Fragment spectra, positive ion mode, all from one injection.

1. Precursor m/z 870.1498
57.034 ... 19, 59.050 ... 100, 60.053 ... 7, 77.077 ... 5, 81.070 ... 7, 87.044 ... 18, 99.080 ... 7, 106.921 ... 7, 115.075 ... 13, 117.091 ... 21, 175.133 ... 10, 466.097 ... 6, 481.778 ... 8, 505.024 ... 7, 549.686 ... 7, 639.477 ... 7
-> By mass alone: 117.091 C6H13O2+, 115.075 C6H11O2+, 99.080 C6H11O+, 87.044 C4H7O2+, 81.070 C6H9+, 59.050 C3H7O+, 57.034 C3H5O+. Formula: undetermined. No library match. tR 10.0 min.

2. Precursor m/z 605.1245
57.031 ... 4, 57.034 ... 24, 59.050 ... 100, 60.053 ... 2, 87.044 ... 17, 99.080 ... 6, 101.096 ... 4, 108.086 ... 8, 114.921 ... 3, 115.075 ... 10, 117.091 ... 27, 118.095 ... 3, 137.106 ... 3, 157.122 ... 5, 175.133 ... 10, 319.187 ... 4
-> By mass alone: 117.091 C6H13O2+, 115.075 C6H11O2+, 99.080 C6H11O+, 87.044 C4H7O2+, 59.050 C3H7O+, 57.034 C3H5O+. Tentative formulas, best first: C26H25N2O15+, score 0.27; C29H26NaO13+, score 0.20. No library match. tR 10.1 min.

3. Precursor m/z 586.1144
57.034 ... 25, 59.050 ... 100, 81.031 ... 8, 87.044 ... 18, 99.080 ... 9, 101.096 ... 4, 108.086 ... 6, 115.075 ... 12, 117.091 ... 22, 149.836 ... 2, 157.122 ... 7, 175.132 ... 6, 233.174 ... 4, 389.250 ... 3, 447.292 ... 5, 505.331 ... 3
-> By mass alone: 157.122 C9H17O2+, 117.091 C6H13O2+, 115.075 C6H11O2+, 99.080 C6H11O+, 87.044 C4H7O2+, 59.050 C3H7O+, 57.034 C3H5O+. Tentative formulas, best first: C18H30NNaO17P+, score 0.42; C22H24N3O16+, score 0.11. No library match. tR 10.0 min.

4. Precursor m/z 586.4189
57.034 ... 29 C3H5O+, 59.050 ... 100 C3H7O+, 60.053 ... 3, 81.031 ... 11, 81.070 ... 2, 87.044 ... 18 C4H7O2+, 97.064 ... 4, 99.080 ... 7 C6H11O+, 101.096 ... 5 C6H13O+, 108.086 ... 4, 115.075 ... 15 C6H11O2+, 117.091 ... 25 C6H13O2+, 157.122 ... 5 C9H17O2+, 175.133 ... 12 C9H19O3+, 186.125 ... 2, 233.174 ... 5 C12H25O4+, 313.202 ... 2, 331.208 ... 2, 389.250 ... 5, 447.293 ... 6
-> Likely formula C28H56O11 ([M+NH4]+, ion C28H60NO11+). tR 9.9 min.

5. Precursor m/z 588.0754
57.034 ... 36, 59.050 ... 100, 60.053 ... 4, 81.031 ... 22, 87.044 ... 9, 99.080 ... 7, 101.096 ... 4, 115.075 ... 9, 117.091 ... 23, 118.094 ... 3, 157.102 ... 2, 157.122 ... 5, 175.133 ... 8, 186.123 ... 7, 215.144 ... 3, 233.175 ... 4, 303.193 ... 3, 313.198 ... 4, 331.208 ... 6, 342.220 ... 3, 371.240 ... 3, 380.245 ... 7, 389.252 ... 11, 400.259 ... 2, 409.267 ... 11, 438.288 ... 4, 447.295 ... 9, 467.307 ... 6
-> By mass alone: 157.122 C9H17O2+, 117.091 C6H13O2+, 115.075 C6H11O2+, 99.080 C6H11O+, 87.044 C4H7O2+, 59.050 C3H7O+, 57.034 C3H5O+. Formula: undetermined. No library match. tR 10.0 min.

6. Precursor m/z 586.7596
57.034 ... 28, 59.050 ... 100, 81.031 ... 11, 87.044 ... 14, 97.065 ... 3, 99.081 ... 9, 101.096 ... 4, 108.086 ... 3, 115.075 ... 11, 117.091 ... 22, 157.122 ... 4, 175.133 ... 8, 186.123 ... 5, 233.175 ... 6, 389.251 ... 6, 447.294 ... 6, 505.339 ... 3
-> By mass alone: 117.091 C6H13O2+, 115.075 C6H11O2+, 99.081 C6H11O+, 87.044 C4H7O2+, 59.050 C3H7O+, 57.034 C3H5O+. Formula: undetermined. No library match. tR 10.0 min.

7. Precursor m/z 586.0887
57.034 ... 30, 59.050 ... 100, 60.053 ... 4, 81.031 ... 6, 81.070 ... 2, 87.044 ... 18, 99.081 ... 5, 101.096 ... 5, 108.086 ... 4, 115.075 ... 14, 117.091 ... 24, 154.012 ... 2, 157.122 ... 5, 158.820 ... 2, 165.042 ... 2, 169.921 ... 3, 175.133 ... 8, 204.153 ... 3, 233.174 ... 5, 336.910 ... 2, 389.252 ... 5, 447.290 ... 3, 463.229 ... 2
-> By mass alone: 157.122 C9H17O2+, 117.091 C6H13O2+, 115.075 C6H11O2+, 101.096 C6H13O+, 99.081 C6H11O+, 87.044 C4H7O2+, 59.050 C3H7O+, 57.034 C3H5O+. Formula: undetermined. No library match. tR 9.9 min.

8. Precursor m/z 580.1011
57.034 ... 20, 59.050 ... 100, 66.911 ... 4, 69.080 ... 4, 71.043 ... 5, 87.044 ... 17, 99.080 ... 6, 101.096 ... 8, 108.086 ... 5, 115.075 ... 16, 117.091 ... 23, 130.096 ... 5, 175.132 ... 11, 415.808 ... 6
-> By mass alone: 117.091 C6H13O2+, 115.075 C6H11O2+, 101.096 C6H13O+, 99.080 C6H11O+, 87.044 C4H7O2+, 59.050 C3H7O+, 57.034 C3H5O+. Formula: undetermined. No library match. tR 10.0 min.

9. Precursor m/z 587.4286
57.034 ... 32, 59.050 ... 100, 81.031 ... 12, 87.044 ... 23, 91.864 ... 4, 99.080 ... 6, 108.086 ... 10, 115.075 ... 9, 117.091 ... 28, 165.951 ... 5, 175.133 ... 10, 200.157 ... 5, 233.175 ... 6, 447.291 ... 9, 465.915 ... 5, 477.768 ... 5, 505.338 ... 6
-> By mass alone: 117.091 C6H13O2+, 115.075 C6H11O2+, 99.080 C6H11O+, 87.044 C4H7O2+, 59.050 C3H7O+, 57.034 C3H5O+. Tentative formulas, best first: C36H59O6+, score 0.13. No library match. tR 10.1 min.

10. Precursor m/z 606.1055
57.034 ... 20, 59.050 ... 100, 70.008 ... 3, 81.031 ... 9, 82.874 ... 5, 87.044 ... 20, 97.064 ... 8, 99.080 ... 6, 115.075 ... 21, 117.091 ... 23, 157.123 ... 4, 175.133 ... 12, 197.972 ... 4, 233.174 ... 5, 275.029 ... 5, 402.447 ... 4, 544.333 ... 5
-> By mass alone: 117.091 C6H13O2+, 115.075 C6H11O2+, 99.080 C6H11O+, 97.064 C6H9O+, 87.044 C4H7O2+, 59.050 C3H7O+, 57.034 C3H5O+. Formula: undetermined. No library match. tR 10.1 min.

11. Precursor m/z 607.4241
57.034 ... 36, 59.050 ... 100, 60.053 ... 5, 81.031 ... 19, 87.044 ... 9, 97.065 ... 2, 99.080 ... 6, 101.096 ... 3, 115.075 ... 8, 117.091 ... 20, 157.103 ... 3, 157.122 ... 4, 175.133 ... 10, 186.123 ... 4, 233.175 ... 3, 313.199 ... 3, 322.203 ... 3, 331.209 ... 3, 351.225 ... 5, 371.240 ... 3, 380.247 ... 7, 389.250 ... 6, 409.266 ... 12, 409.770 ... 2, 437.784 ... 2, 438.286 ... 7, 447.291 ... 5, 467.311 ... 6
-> By mass alone: 117.091 C6H13O2+, 115.075 C6H11O2+, 99.080 C6H11O+, 87.044 C4H7O2+, 59.050 C3H7O+, 57.034 C3H5O+. Formula: undetermined. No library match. tR 10.1 min.

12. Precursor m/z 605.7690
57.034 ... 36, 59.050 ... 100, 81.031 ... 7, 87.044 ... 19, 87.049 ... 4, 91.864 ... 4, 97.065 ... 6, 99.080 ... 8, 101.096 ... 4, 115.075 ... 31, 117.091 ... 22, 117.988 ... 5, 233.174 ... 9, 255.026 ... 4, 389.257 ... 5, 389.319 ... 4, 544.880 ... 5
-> By mass alone: 117.091 C6H13O2+, 115.075 C6H11O2+, 99.080 C6H11O+, 97.065 C6H9O+, 87.044 C4H7O2+, 59.050 C3H7O+, 57.034 C3H5O+. Formula: undetermined. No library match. tR 10.1 min.

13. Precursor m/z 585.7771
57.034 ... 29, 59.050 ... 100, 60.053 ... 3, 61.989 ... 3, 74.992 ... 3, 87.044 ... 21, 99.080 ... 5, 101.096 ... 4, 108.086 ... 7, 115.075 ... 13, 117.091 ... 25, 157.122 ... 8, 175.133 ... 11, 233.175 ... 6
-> By mass alone: 157.122 C9H17O2+, 117.091 C6H13O2+, 115.075 C6H11O2+, 99.080 C6H11O+, 87.044 C4H7O2+, 59.050 C3H7O+, 57.034 C3H5O+. Formula: undetermined. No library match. tR 10.0 min.

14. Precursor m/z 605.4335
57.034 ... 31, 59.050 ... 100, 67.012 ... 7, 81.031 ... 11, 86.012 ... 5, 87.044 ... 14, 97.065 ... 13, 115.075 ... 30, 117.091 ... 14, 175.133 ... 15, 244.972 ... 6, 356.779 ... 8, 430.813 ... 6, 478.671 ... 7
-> By mass alone: 117.091 C6H13O2+, 115.075 C6H11O2+, 97.065 C6H9O+, 87.044 C4H7O2+, 59.050 C3H7O+, 57.034 C3H5O+. Formula: undetermined. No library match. tR 10.1 min.

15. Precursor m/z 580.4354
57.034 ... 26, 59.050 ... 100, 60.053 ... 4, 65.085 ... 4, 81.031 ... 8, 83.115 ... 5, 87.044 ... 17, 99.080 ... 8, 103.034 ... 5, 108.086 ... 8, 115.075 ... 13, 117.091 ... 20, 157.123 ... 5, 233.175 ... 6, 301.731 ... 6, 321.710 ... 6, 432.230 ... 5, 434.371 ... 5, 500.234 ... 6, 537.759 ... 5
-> Tentative formulas, best first: C37H58NO4+, score 0.69; C30H63NO7P+, score 0.10. If C37H58NO4+: main product ions: 233.175 C12H25O4+, 157.123 C9H17O2+, 117.091 C6H13O2+, 115.075 C6H11O2+, 99.080 C6H11O+, 87.044 C4H7O2+, 59.050 C3H7O+, 57.034 C3H5O+. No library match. tR 10.0 min.

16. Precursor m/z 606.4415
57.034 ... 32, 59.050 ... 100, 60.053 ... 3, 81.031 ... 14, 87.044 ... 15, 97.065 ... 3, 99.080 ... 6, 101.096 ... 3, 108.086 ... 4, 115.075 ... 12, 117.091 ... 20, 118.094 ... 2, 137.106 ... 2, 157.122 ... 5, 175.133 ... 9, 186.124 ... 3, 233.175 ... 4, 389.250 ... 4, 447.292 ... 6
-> By mass alone: 117.091 C6H13O2+, 115.075 C6H11O2+, 99.080 C6H11O+, 87.044 C4H7O2+, 59.050 C3H7O+, 57.034 C3H5O+. Formula: undetermined. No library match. tR 10.1 min.

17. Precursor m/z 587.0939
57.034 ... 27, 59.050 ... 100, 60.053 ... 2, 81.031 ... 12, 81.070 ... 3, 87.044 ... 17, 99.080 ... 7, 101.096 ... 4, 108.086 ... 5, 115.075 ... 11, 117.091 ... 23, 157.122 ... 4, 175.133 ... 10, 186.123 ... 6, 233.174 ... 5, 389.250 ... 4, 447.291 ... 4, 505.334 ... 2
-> By mass alone: 117.091 C6H13O2+, 115.075 C6H11O2+, 99.080 C6H11O+, 87.044 C4H7O2+, 59.050 C3H7O+, 57.034 C3H5O+. Tentative formulas, best first: C32H20NaO10+, score 0.21. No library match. tR 10.0 min.

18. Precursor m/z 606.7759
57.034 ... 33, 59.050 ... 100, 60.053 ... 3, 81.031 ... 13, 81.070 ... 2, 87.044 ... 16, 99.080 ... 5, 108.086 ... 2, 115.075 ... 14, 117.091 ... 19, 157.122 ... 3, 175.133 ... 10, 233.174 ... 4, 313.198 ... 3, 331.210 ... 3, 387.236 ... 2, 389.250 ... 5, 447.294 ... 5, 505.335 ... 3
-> By mass alone: 117.091 C6H13O2+, 115.075 C6H11O2+, 99.080 C6H11O+, 87.044 C4H7O2+, 59.050 C3H7O+, 57.034 C3H5O+. Formula: undetermined. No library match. tR 10.1 min.

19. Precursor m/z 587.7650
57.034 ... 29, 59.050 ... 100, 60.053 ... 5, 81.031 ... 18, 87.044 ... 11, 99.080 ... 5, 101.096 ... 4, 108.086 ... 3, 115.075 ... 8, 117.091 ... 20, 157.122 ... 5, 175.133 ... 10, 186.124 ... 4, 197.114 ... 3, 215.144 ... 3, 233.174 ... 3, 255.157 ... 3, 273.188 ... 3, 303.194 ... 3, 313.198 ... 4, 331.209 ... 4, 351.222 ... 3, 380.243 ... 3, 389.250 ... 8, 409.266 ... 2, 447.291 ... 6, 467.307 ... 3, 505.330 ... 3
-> By mass alone: 117.091 C6H13O2+, 115.075 C6H11O2+, 99.080 C6H11O+, 87.044 C4H7O2+, 59.050 C3H7O+, 57.034 C3H5O+. Formula: undetermined. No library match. tR 10.0 min.

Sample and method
Acquired on: Q Exactive
Study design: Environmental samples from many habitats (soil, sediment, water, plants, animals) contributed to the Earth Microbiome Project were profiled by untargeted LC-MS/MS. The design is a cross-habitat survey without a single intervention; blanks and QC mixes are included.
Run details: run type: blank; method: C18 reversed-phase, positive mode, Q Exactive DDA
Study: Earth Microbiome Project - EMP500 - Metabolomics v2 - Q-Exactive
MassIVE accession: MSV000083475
